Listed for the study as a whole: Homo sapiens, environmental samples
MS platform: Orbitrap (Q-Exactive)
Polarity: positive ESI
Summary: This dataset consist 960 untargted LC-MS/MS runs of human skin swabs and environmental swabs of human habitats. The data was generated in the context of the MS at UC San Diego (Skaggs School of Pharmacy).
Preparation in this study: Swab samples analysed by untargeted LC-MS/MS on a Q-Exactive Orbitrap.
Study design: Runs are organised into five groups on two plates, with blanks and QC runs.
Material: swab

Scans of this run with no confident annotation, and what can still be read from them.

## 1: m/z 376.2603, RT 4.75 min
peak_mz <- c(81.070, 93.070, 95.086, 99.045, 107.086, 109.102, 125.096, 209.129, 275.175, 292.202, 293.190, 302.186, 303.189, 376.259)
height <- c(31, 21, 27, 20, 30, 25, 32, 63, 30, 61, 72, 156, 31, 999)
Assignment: Ion C21H34N3O3+, likely [M+H]+ of C21H33N3O3; structure open. A better scan would help confirm this. (p = 0.78).
Fragment ions: 376.259 = C21H34N3O3+ precursor | 302.186 = C17H24N3O2+ (loss of C4H10O) | 292.202 = C16H26N3O2+ (loss of C5H8O) | 275.175 = C16H23N2O2+ | 209.129 = C11H17N2O2+ | 125.096 = C8H13O+ | 109.102 = C8H13+ | 107.086 = C8H11+ | 99.045 = C5H7O2+ | 95.086 = C7H11+ | 93.070 = C7H9+ | 81.070 = C6H9+
Candidates for C21H33N3O3 [M+H]+, with the chance of each: CC(C)(C)C(=O)Nc1cc(NC(=O)C(C)(C)C)cc(NC(=O)C(C)(C)C)c1: 0.31 | something else: 0.69

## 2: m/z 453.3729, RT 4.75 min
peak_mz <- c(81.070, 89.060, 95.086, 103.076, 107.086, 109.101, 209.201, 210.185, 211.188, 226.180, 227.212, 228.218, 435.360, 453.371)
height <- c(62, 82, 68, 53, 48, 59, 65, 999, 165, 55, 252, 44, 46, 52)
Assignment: By mass alone: 109.101 C8H13+, 103.076 C5H11O2+, 95.086 C7H11+, 89.060 C4H9O2+, 81.070 C6H9+.

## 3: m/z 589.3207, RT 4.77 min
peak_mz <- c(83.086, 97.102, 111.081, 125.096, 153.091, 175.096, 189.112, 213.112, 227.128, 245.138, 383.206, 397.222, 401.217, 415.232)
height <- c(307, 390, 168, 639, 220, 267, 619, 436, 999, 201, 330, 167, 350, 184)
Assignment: Tentative composition C29H49O12+.
Fragment ions: 415.232 = C21H35O8+ | 401.217 = C20H33O8+ | 397.222 = C21H33O7+ | 383.206 = C20H31O7+ | 245.138 = C12H21O5+ | 227.128 = C12H19O4+ | 213.112 = C11H17O4+ | 189.112 = C9H17O4+ | 175.096 = C8H15O4+ | 153.091 = C9H13O2+ | 125.096 = C8H13O+ | 111.081 = C7H11O+ | 97.102 = C7H13+ | 83.086 = C6H11+

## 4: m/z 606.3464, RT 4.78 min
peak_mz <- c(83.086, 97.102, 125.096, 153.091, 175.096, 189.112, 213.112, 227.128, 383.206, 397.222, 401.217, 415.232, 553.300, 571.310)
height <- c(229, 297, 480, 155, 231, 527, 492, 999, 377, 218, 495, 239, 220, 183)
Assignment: Tentative composition C29H52NO12+.
Fragment ions: 571.310 = C29H47O11+ (loss of H2O + NH3) | 553.300 = C29H45O10+ (loss of 2 H2O + NH3) | 415.232 = C21H35O8+ | 401.217 = C20H33O8+ | 397.222 = C21H33O7+ | 383.206 = C20H31O7+ | 227.128 = C12H19O4+ | 213.112 = C11H17O4+ | 189.112 = C9H17O4+ | 175.096 = C8H15O4+ | 153.091 = C9H13O2+ | 125.096 = C8H13O+ | 97.102 = C7H13+ | 83.086 = C6H11+

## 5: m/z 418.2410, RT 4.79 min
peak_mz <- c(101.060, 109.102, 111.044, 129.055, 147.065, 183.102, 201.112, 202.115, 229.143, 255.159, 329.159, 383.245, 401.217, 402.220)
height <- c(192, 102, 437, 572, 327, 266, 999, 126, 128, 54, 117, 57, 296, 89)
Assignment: By mass alone: 129.055 C6H9O3+, 111.044 C6H7O2+, 109.102 C8H13+, 101.060 C5H9O2+.

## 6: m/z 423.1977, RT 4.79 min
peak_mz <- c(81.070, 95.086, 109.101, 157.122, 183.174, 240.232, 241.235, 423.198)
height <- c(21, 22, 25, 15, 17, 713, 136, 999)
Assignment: Tentative composition C20H32NaO8+. Another ion of the same compound would help confirm this.

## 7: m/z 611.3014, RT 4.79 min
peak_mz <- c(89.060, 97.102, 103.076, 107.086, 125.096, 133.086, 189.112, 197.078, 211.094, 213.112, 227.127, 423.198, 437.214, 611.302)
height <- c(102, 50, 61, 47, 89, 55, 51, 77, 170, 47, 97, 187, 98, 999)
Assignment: Tentative composition C29H48NaO12+.
Fragment ions: 611.302 = C29H48NaO12+ precursor | 437.214 = C21H34NaO8+ | 423.198 = C20H32NaO8+ | 227.127 = C12H19O4+ | 213.112 = C11H17O4+ | 211.094 = C9H16NaO4+ | 197.078 = C8H14NaO4+ | 189.112 = C9H17O4+ | 125.096 = C8H13O+ | 107.086 = C8H11+ | 103.076 = C5H11O2+ | 97.102 = C7H13+ | 89.060 = C4H9O2+

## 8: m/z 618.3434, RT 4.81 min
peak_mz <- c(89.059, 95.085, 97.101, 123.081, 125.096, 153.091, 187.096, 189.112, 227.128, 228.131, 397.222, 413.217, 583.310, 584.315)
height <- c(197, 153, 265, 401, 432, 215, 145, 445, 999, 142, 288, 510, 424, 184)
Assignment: By mass alone: 125.096 C8H13O+, 123.081 C8H11O+.
